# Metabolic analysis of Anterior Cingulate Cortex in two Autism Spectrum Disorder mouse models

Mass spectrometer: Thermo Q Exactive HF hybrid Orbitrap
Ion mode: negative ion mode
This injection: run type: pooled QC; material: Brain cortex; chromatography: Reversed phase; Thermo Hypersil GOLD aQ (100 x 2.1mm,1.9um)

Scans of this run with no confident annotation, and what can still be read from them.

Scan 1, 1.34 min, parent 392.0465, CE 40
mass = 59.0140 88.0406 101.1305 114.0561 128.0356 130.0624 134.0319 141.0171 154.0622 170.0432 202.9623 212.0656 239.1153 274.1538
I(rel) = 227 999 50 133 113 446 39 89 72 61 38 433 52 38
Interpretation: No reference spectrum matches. No formula scored well.

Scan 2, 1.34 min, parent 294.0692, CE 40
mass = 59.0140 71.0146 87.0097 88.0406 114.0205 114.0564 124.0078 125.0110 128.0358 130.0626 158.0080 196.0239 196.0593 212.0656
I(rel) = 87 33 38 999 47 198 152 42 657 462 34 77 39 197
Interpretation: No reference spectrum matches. No formula scored well.

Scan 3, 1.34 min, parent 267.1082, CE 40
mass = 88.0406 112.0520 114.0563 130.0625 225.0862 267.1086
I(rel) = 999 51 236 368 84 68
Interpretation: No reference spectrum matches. No formula scored well.
